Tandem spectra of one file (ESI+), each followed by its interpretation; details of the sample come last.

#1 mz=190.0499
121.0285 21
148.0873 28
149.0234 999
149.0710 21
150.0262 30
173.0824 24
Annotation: Tentative composition C10H8NO3+. Eluted at 11.0 min.

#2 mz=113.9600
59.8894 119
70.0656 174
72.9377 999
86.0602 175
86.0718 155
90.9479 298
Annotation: Reads as inorganic or metal-containing ion. Eluted at 11.0 min.

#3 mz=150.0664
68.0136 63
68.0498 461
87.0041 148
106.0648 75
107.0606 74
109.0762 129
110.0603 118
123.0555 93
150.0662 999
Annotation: Fragment formulas: 123.0555 C6H7N2O+, 110.0603 C6H8NO+, 68.0498 C4H6N+. C7H8N3O+; most likely C7H7N3O as [M+H]+. No structure assigned. Eluted at 11.0 min.
Possible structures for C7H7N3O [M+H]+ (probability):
5,8-dihydro-3H-pyrido[2,3-d]pyrimidin-4-one, O=c1[nH]cnc2c1CC=CN2 0.25
6-methyl-1,7-dihydropyrrolo[2,3-d]pyrimidin-2-one, Cc1cc2cnc(=O)[nH]c2[nH]1 0.09
6-methyl-3,7-dihydropyrrolo[2,3-d]pyrimidin-4-one, Cc1cc2c(=O)[nH]cnc2[nH]1 0.04
1,6-dihydropyridazino[3,4-f]oxazepine, c1c[nH]oc2ccn[nH]c-2c1 0.03
not listed 0.59

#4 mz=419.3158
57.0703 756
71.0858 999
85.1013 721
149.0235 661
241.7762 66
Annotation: Peaks explained: 149.0235 C8H5O3+, 85.1013 C6H13+, 71.0858 C5H11+, 57.0703 C4H9+. C26H43O4+; most likely C26H42O4 as [M+H]+. No structure assigned. Eluted at 11.0 min.
Possible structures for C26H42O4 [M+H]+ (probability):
Diisononyl phthalate, CC(C)CCCCCCOC(=O)c1ccccc1C(=O)OCCCCCCC(C)C 0.30
Bis(3,5,5-trimethylhexyl) phthalate, CC(CCOC(=O)c1ccccc1C(=O)OCCC(C)CC(C)(C)C)CC(C)(C)C 0.05
bis(2,4-dimethylheptyl) benzene-1,2-dicarboxylate, CCCC(C)CC(C)COC(=O)c1ccccc1C(=O)OCC(C)CC(C)CCC 0.03
not listed 0.62

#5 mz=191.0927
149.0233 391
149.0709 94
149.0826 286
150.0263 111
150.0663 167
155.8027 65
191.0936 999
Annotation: Assigned ions: 150.0663 C7H8N3O+, 149.0826 C7H9N4+, 149.0709 C8H9N2O+. Tentative composition C9H11N4O+. Eluted at 11.1 min.

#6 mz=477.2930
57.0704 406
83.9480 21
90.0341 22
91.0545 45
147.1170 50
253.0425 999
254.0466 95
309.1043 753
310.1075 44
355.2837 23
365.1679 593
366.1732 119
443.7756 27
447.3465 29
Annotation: Fragments: 365.1679 C20H27FO3P+, 309.1043 C16H19FO3P+, 147.1170 C11H15+, 57.0704 C4H9+. Tentative composition C28H43FO3P+. Eluted at 11.1 min.
Possible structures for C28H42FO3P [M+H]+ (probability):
CC(C)(C)c1ccc(OP(=O)(F)Oc2ccc(C(C)(C)C)cc2C(C)(C)C)c(C(C)(C)C)c1 0.31
not listed 0.69

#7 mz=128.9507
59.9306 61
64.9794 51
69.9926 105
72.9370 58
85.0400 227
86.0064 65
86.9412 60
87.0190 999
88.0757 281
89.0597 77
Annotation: Not annotated. Eluted at 11.1 min.

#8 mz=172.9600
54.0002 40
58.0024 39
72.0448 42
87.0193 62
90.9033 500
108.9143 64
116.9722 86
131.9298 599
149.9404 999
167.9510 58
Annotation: Reads as inorganic or metal-containing ion. Eluted at 11.1 min.

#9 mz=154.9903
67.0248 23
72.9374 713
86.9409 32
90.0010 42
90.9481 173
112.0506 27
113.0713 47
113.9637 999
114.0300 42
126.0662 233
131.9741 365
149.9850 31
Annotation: Reads as inorganic or metal-containing ion. Eluted at 11.1 min.

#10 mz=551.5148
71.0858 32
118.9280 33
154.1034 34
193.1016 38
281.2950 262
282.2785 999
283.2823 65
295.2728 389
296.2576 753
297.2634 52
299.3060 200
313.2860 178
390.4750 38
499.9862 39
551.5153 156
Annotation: Peaks explained: 296.2576 C18H34NO2+, 282.2785 C18H36NO+. Tentative composition C34H67N2O3+. Eluted at 11.3 min.

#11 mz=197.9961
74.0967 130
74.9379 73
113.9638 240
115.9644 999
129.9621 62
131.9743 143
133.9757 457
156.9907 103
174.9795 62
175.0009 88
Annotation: Reads as inorganic or metal-containing ion. Eluted at 11.3 min.

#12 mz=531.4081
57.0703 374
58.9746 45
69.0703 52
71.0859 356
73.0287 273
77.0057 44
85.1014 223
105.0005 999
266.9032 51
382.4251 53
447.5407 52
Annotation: Peaks explained: 105.0005 C3H5O2S+, 71.0859 C5H11+, 57.0703 C4H9+. Likely CCCCCCCCCCCCOC(=O)CCSCCC(=O)OCCCCCCC(O)CCCCC or a close isomer (C30H58O5S, [M+H]+). Eluted at 11.3 min.
Possible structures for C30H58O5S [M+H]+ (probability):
Didodecyl 3,3'-sulphinylbispropionate, CCCCCCCCCCCCOC(=O)CC[S+]([O-])CCC(=O)OCCCCCCCCCCCC 0.30
CCCCCCCCCCCCOC(=O)CCSCCC(=O)OCCCCCCC(O)CCCCC 0.05
CCCCCCCCCCCCOC(=O)CCSCC(O)C(=O)OCCCCCCCCCCCC 0.04
CC(C)CCCCCCCCCOC(=O)CC[S+]([O-])CCC(=O)OCCCCCCCCCC(C)C (in silico) 0.03
CCCCCCCCCCCCOC(=O)CCSCCC(=O)OCCCCCCCCCCCCO (in silico) 0.03
not listed 0.55

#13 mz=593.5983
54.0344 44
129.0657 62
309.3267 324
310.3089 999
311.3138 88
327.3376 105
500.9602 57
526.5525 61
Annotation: Ion formula C38H77N2O2+; adduct and structure open. A better scan would help confirm this. Eluted at 11.4 min.

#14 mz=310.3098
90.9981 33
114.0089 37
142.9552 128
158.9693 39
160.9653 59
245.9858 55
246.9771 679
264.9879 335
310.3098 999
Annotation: Tentative composition C20H40NO+. A better scan would help confirm this. Eluted at 11.4 min.

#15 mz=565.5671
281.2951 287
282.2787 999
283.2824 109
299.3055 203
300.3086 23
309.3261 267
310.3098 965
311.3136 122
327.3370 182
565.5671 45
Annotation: Fragment formulas: 327.3370 C20H43N2O+, 310.3098 C20H40NO+, 309.3261 C20H41N2+, 299.3055 C18H39N2O+, 282.2787 C18H36NO+, 281.2951 C18H37N2+. Tentatively N-[2-(hexadecanoylamino)ethyl]octadecanamide, CCCCCCCCCCCCCCCCCC(=O)NCCNC(=O)CCCCCCCCCCCCCCC or a related isomer (C36H72N2O2, [M+H]+). Eluted at 11.4 min.
Possible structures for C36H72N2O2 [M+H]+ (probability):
N-[2-(hexadecanoylamino)ethyl]octadecanamide, CCCCCCCCCCCCCCCCCC(=O)NCCNC(=O)CCCCCCCCCCCCCCC 0.43
not listed 0.57

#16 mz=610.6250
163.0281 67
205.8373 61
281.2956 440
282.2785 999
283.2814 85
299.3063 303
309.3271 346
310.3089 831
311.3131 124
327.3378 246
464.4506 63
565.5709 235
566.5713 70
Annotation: Tentative composition C38H80N3O2+. This ion alone may not settle the call. Eluted at 11.5 min.

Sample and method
MS platform: Q Exactive
Study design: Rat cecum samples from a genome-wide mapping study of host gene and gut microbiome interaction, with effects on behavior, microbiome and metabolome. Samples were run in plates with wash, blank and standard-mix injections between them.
Run type: blank
Method: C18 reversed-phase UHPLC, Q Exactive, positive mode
Project: SEED - Rat Cecum
Tags: SEED, CMI, rat, cecum
